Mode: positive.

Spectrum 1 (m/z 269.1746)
very strong (> 60 %): 195.1382 [C12H19O2+] | medium (5–25 %): 109.1014 [C8H13+], 139.0753 [C8H11O2+], 149.1329 [C11H17+], 151.1485 [C11H19+], 95.0856 [C7H11+], 135.0804 [C9H11O+], 137.0961 [C9H13O+], 167.1427 [C11H19O+], 191.1432 [C13H19O+], 193.1582 [C13H21O+], 196.1417, 57.0704 [C4H9+], 123.1171 [C9H15+], 73.0651 [C4H9O+], 81.0701 [C6H9+], 107.0856 [C8H11+] | weak (≤ 5 %): 252.0969
-> Ion C15H25O4+, likely [M+H]+ of C15H24O4; structure open. Confidence 0.90. RT 4.0 min.

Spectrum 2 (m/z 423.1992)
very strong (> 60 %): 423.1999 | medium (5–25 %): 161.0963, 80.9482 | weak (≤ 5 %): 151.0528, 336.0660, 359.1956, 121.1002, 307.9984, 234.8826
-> Composition C20H32NaO8+; not identified further. This ion alone may not settle the call. RT 3.9 min.

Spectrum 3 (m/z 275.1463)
very strong (> 60 %): 275.1462 [C17H23OS+ precursor] | medium (5–25 %): 215.0890 [C14H15S+], 201.0730 [C13H13S+], 225.1632 [C17H21+], 88.0757 | weak (≤ 5 %): 229.1047 [C15H17S+], 106.0862, 258.1437 [C17H22S+•], 187.0577 [C12H11S+], 102.0916, 161.0421 [C10H9S+], 175.0576 [C11H11S+], 216.0958 [C14H16S+•], 177.0739 [C11H13S+], 256.2622, 231.1770, 257.1345, 95.0852 [C7H11+]
-> Best ion formula, uncertain: C17H23OS+. Confidence 0.51. RT 3.9 min.

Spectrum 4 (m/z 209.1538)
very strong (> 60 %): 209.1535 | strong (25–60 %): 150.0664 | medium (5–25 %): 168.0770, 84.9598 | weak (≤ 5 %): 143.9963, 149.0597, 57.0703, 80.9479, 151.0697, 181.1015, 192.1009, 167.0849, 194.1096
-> Composition C13H21O2+; not identified further. This scan alone may not settle the call. RT 4.0 min.

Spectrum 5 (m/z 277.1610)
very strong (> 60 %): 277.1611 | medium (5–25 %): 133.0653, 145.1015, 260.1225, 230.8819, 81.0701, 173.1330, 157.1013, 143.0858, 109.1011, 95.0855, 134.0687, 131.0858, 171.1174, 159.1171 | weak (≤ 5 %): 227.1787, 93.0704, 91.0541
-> Formula candidates: C17H25OS+, score 0.10. Small ions: 173.1330 C13H17+, 171.1174 C13H15+, 159.1171 C12H15+, 157.1013 C12H13+, 145.1015 C11H13+, 143.0858 C11H11+, 131.0858 C10H11+, 109.1011 C8H13+, 95.0855 C7H11+, 93.0704 C7H9+, 91.0541 C7H7+, 81.0701 C6H9+. RT 3.8 min.

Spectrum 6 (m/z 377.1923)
very strong (> 60 %): 84.0446, 123.1169 [C9H15+], 125.0962 [C8H13O+] | strong (25–60 %): 56.0500, 122.1093, 115.0391 [C5H7O3+], 83.0493 [C5H7O+], 86.0601, 170.1182, 107.0856 [C8H11+], 55.0548 [C4H7+] | medium (5–25 %): 140.1196, 56.0626, 83.0858 [C6H11+], 112.0885, 81.0703 [C6H9+], 101.0713, 80.9482
-> Best ion formula, uncertain: C19H30NaO6+. This scan alone may not settle the call. Confidence 0.80. RT 3.9 min.

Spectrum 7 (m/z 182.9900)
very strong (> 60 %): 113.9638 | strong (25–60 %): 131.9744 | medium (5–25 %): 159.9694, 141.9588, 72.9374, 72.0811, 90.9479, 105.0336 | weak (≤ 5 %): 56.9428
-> Likely inorganic or metal-containing ion. Confidence 0.80. RT 3.8 min.

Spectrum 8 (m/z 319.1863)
very strong (> 60 %): 123.1170 [C9H15+], 84.0446 [C4H6NO+] | strong (25–60 %): 125.0963 [C8H13O+], 83.0493 [C5H7O+], 122.1091, 56.0500 [C3H6N+], 86.0602 [C4H8NO+], 170.1176 [C9H16NO2+], 107.0856 [C8H11+], 55.0548 [C4H7+] | medium (5–25 %): 140.1198, 83.0857 [C6H11+], 56.0626, 115.0391 [C5H7O3+], 112.0883, 81.0701 [C6H9+], 85.0648 [C5H9O+], 139.1120 [C9H15O+]
-> Ion C14H27N2O6+, likely [M+NH4]+ of C14H23NO6; structure open. This ion alone may not settle the call. Confidence 0.83. RT 3.9 min.

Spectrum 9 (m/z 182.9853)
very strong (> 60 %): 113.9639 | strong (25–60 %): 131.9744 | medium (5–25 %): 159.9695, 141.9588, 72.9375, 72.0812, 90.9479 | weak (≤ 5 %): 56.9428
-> Likely inorganic or metal-containing ion. Confidence 0.80. RT 4.0 min.

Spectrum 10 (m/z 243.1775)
very strong (> 60 %): 243.1780 [C14H27OS+ precursor] | medium (5–25 %): 109.1012 [C8H13+], 123.1169 [C9H15+], 95.0857 [C7H11+], 81.0701 [C6H9+], 97.1014 [C7H13+], 83.0856 [C6H11+], 77.0057 [C2H5OS+], 137.1328 [C10H17+], 69.0702 [C5H9+], 111.1168 [C8H15+], 57.0705 [C4H9+], 91.0214 [C3H7OS+] | weak (≤ 5 %): 193.1947 [C14H25+], 55.0548 [C4H7+], 105.0370 [C4H9OS+], 67.0545 [C5H7+], 62.9903 [CH3OS+]
-> Best ion formula, uncertain: C14H27OS+. This scan alone may not settle the call. Confidence 0.83. RT 3.9 min.

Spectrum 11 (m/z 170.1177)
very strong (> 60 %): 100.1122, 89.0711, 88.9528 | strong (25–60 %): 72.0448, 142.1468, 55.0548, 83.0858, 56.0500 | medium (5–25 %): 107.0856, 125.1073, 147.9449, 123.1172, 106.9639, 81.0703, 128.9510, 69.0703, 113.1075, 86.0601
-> Ion C9H16NO2+, likely [M+H]+ of C9H15NO2; structure open. RT 3.9 min.

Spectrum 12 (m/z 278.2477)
very strong (> 60 %): 133.0649 [C9H9O+] | strong (25–60 %): 149.0241, 129.0546, 69.0339 [C4H5O+] | medium (5–25 %): 232.8773, 95.0856 [C7H11+], 109.1014 [C8H13+], 81.0702 [C6H9+], 83.0493 [C5H7O+], 262.0828, 80.9481, 81.0337 [C5H5O+], 107.0858 [C8H11+], 261.1857, 236.2005 [C15H26NO+], 159.1175, 55.0548 [C4H7+], 261.1263
-> Best ion formula, uncertain: C18H32NO+. Confidence 0.60. RT 3.8 min.

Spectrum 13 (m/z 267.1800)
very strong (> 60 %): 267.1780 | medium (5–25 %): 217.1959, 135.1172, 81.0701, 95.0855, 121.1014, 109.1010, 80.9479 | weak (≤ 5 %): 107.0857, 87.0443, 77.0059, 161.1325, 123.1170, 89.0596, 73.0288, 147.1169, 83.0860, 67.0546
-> Small ions: 135.1172 C10H15+, 89.0596 C4H9O2+, 83.0860 C6H11+, 67.0546 C5H7+. RT 4.0 min.

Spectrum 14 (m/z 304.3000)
very strong (> 60 %): 304.3011 [C21H38N+ precursor] | strong (25–60 %): 91.0543 [C7H7+], 212.2379 [C14H30N+], 263.1450 | medium (5–25 %): 58.0658 [C3H8N+], 256.2649, 95.0857 [C7H11+], 131.0855 [C10H11+], 145.1013 [C11H13+], 123.1177 [C9H15+], 101.0711 | weak (≤ 5 %): 287.1986, 58.0421
-> [M]+ of C21H38N; a weak lead is Benzododecinium, CCCCCCCCCCCC[N+](C)(C)Cc1ccccc1 or something close to it. Likely class: Benzene and substituted derivatives. Confidence 0.65. RT 3.8 min.
Candidates for C21H38N [M]+, with the chance of each: Benzododecinium, CCCCCCCCCCCC[N+](C)(C)Cc1ccccc1, p=65%; not listed, p=35%

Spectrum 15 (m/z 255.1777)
very strong (> 60 %): 255.1783 [C15H27OS+ precursor] | medium (5–25 %): 109.1013 [C8H13+], 95.0856 [C7H11+], 123.1169 [C9H15+], 81.0702 [C6H9+], 149.1328 [C11H17+], 205.1957 [C15H25+] | weak (≤ 5 %): 135.1170 [C10H15+], 77.0059 [C2H5OS+], 121.1013 [C9H13+], 97.1014 [C7H13+], 195.1380, 83.0857 [C6H11+], 107.0855 [C8H11+], 69.0703 [C5H9+], 80.9481, 93.0702 [C7H9+], 67.0547 [C5H7+]
-> Best ion formula, uncertain: C15H27OS+. Confidence 0.76. RT 3.9 min.

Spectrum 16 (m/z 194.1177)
very strong (> 60 %): 194.1178 [C11H16NO2+ precursor], 167.0705 | strong (25–60 %): 135.0442 [C8H7O2+], 95.0492 [C6H7O+] | medium (5–25 %): 58.0656 [C3H8N+], 149.0599 [C9H9O2+], 123.0807 [C8H11O+] | weak (≤ 5 %): 121.0286 [C7H5O2+], 107.0492, 89.0599, 139.0387
-> Ion C11H16NO2+, likely [M+H]+ of C11H15NO2; structure open. Confidence 0.74. RT 3.9 min.

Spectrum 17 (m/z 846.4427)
very strong (> 60 %): 119.0857 [C9H11+] | strong (25–60 %): 135.0806 [C9H11O+] | medium (5–25 %): 415.2122 [C24H31O6+], 281.1387 [C15H21O5+] | weak (≤ 5 %): 120.0887, 107.0859, 69.0339
-> Best ion formula, uncertain: C48H64NO12+. This ion alone may not settle the call. Confidence 0.68. RT 3.9 min.

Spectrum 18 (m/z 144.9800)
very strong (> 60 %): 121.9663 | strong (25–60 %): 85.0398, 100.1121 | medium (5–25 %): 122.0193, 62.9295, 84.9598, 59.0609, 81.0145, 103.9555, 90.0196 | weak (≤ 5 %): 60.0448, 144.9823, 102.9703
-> Losses from the precursor: C2H4O2 to 84.9598. RT 4.0 min.

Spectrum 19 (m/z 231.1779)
very strong (> 60 %): 231.1777 [C13H27OS+ precursor] | strong (25–60 %): 69.0702 [C5H9+] | medium (5–25 %): 97.1012 [C7H13+], 57.0705 [C4H9+], 83.0858 [C6H11+], 190.0973, 77.0058 [C2H5OS+], 148.0877, 80.9480, 111.1170 [C8H15+], 189.1141, 149.0712 | weak (≤ 5 %): 71.0859 [C5H11+], 91.0212 [C3H7OS+], 213.1272, 85.1012 [C6H13+], 62.9903 [CH3OS+], 105.0374 [C4H9OS+]
-> Ion C13H27OS+, likely [M+H]+ of C13H26OS; structure open. Confidence 0.73. RT 4.0 min.
Candidates for C13H26OS [M+H]+, with the chance of each: 1-sulfinyltridecane, CCCCCCCCCCCCC=S=O, p=10%; not listed, p=90%

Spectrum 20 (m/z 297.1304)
very strong (> 60 %): 297.1302 [C13H22NaO6+ precursor] | strong (25–60 %): 280.1279 | medium (5–25 %): 279.2317, 251.0884 [C11H16NaO5+], 237.0740 [C10H14NaO5+], 279.1166, 113.0962 [C7H13O+], 109.1013 [C8H13+], 67.0547 [C5H7+] | weak (≤ 5 %): 95.0858 [C7H11+], 81.0701 [C6H9+], 281.1309, 57.0704 [C4H9+], 121.1012 [C9H13+], 85.1016 [C6H13+], 261.2215, 83.0856 [C6H11+], 149.1324 [C11H17+]
-> Best ion formula, uncertain: C13H22NaO6+. This ion alone may not settle the call. Confidence 0.62. RT 4.0 min.

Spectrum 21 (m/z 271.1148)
very strong (> 60 %): 271.1149 [C17H19OS+ precursor] | strong (25–60 %): 254.1134 [C17H18S+•] | medium (5–25 %): 253.1030, 211.0581 [C14H11S+], 240.1955, 119.0856 [C9H11+] | weak (≤ 5 %): 81.0702 [C6H9+], 225.0723 [C15H13S+], 238.0814 [C16H14S+•], 239.0894 [C16H15S+], 195.1173 [C15H15+], 206.1056, 123.1164 [C9H15+]
-> Best ion formula, uncertain: C17H19OS+. Confidence 0.65. RT 3.8 min.

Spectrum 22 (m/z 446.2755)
very strong (> 60 %): 119.0855 [C9H11+] | strong (25–60 %): 135.0805 [C9H11O+] | medium (5–25 %): 133.0652 [C9H9O+], 97.0288 [C5H5O2+], 179.9770 [C3H2NO8+], 259.9191, 80.9483 | weak (≤ 5 %): 69.0341 [C4H5O+], 240.0685
-> Best ion formula, uncertain: C22H40NO8+. This ion alone may not settle the call. Confidence 0.74. RT 3.9 min.

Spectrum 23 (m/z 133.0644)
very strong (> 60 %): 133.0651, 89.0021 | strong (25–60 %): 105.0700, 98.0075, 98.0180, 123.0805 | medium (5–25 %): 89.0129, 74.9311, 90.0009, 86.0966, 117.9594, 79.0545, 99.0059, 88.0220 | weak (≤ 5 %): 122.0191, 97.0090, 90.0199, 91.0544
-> Losses from the precursor: CO to 105.0700. Small ions: 105.0700 C8H9+, 86.0966 C5H12N+, 79.0545 C6H7+. RT 3.8 min.

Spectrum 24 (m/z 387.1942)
very strong (> 60 %): 331.1301 [C17H19N2O5+] | strong (25–60 %): 175.0154, 387.1992 | medium (5–25 %): 83.0494 [C5H7O+], 115.0872 [C5H11N2O+], 132.0446 [C8H6NO+], 275.0663 [C13H11N2O5+], 80.9480, 116.8405, 355.1352, 59.0609 [C2H7N2+], 82.9451
-> Best ion formula, uncertain: C21H27N2O5+. This scan alone may not settle the call. Confidence 0.62. RT 3.8 min.

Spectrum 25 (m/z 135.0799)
very strong (> 60 %): 107.0856 [C8H11+] | medium (5–25 %): 135.0805 [C9H11O+ precursor], 91.0543 [C7H7+], 105.0699 [C8H9+], 109.0649 [C7H9O+], 108.0888 | weak (≤ 5 %): 79.0544
-> Ion C9H11O+, likely [M+H]+ of C9H10O; structure open. Confidence 0.88. RT 3.9 min.
Candidates for C9H10O [M+H]+, with the chance of each: 3,4-Dimethylbenzaldehyde, Cc1ccc(C=O)cc1C, p=15%; 2,4-Dimethylbenzaldehyde, Cc1ccc(C=O)c(C)c1, p=7%; 3,5-Dimethylbenzaldehyde, Cc1cc(C)cc(C=O)c1, p=4%; not listed, p=74%

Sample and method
Source given for the study: environmental samples
Mass spectrometer: Q Exactive
Preparation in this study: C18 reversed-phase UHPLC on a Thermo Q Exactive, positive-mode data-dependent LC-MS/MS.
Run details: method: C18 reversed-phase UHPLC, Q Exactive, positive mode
Study: EMP 500 Metabolomics
